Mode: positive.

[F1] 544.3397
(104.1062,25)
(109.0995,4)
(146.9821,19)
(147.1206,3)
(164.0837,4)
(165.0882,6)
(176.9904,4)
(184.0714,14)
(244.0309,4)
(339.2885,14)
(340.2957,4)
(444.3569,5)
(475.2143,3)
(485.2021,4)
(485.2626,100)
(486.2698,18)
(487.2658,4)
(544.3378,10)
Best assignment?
Assigned ions: 485.2626 C23H43NaO7P+, 146.9821 C2H5NaO4P+, 104.1062 C5H14NO+. C26H52NNaO7P+; most likely C26H52NO7P as [M+Na]+. No structure assigned. Class: Glycerophospholipids. (p = 0.95). Observed at 7.7 min.

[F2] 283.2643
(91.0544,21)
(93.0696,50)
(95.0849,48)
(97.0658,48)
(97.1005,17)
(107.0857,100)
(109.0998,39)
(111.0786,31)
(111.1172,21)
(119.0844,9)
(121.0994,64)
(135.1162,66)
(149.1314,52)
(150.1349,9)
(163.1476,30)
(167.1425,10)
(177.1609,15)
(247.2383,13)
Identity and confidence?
Main product ions: 135.1162 C10H15+, 107.0857 C8H11+, 97.0658 C6H9O+, 95.0849 C7H11+, 93.0696 C7H9+, 91.0544 C7H7+. C18H35O2+; most likely C18H34O2 as [M+H]+. No structure assigned. Class: Fatty Acyls. (p = 0.86). Observed at 8.9 min.

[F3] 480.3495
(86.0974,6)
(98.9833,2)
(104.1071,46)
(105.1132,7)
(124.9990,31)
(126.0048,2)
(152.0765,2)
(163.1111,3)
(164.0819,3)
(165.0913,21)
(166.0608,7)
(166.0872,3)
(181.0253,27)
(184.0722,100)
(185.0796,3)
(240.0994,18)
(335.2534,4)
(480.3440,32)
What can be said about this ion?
Fragments: 240.0994 C8H19NO5P+, 181.0253 C5H10O5P+, 165.0913 C10H13O2+, 124.9990 C2H6O4P+, 104.1071 C5H14NO+, 86.0974 C5H12N+. C24H51NO6P+; most likely C24H50NO6P as [M+H]+. No structure assigned. Class: Glycerophospholipids. (p = 0.97). Observed at 7.8 min.

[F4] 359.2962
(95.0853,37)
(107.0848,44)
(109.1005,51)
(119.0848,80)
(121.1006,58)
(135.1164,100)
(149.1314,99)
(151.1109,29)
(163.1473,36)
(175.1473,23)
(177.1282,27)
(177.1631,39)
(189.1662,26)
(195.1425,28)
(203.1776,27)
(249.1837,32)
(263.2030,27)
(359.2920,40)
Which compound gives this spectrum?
Fragment formulas: 135.1164 C10H15+, 121.1006 C9H13+, 119.0848 C9H11+. Tentatively Lithocholic acid, CC(CCC(=O)O)C1CCC2C3CCC4CC(O)CCC4(C)C3CCC12C (C24H40O3, [M+H-H2O]+). Class: Steroids and steroid derivatives. (p = 0.58). Observed at 8.8 min.
Structure candidates for C24H40O3 [M+H-H2O]+, most likely first: Lithocholic acid, CC(CCC(=O)O)C1CCC2C3CCC4CC(O)CCC4(C)C3CCC12C, p=58% | CC(CCC(=O)O)C1CCC2C3CCC4CCCC(O)C4(C)C3CCC12C, p=4% | 7alpha-Hydroxy-5beta-cholan-24-oic Acid, CC(CCC(=O)O)C1CCC2C3C(O)CC4CCCCC4(C)C3CCC12C, p=3% | not listed, p=35%

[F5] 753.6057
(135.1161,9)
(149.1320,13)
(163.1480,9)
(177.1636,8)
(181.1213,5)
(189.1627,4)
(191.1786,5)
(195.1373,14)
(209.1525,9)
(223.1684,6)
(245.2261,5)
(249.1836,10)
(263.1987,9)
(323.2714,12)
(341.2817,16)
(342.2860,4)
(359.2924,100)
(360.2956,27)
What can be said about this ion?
Tentative composition C48H81O6+. Another ion of the same compound would help confirm this. Observed at 8.9 min.

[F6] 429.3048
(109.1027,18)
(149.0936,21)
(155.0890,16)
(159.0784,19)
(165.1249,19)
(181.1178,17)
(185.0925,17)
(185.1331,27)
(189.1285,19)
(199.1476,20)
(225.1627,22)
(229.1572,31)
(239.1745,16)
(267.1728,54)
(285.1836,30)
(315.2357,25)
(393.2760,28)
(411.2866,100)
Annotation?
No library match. Formula: undetermined. Observed at 8.2 min.

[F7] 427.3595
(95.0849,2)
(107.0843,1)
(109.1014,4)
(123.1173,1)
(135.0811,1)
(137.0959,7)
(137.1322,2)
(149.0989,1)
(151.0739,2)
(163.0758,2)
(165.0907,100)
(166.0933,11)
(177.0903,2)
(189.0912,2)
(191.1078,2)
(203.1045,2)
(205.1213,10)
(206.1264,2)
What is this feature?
Main product ions: 165.0907 C10H13O2+, 137.0959 C9H13O+. C29H47O2+; most likely C29H46O2 as [M+H]+. No structure assigned. Class: Prenol lipids. (p = 0.75). Observed at 9.5 min.
Structure candidates for C29H46O2 [M+H]+, most likely first: CC(C)=CCCC(C)=CCCC(C)CCCC1(C)CCc2c(C)c(O)c(C)c(C)c2O1, p=30% | CC(C)=CCCC(C)=CCCC(C)=CCCC(C)CCc1c(C)c(O)c(C)c(C)c1O, p=8% | not listed, p=62%

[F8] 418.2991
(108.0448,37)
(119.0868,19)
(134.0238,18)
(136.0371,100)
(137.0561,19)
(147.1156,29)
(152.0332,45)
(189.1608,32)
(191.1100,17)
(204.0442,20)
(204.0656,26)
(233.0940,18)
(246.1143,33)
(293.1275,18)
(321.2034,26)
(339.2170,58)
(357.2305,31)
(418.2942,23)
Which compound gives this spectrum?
Ion formula C25H40NO4+; adduct and structure open. A better scan would help confirm this. Observed at 9.0 min.

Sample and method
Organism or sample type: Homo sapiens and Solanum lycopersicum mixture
Acquired on: maXis
Material: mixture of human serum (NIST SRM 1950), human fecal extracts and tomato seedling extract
Extract: 70/30 methanol/water, SPE Oasis HLB
Serum percent: 20
Data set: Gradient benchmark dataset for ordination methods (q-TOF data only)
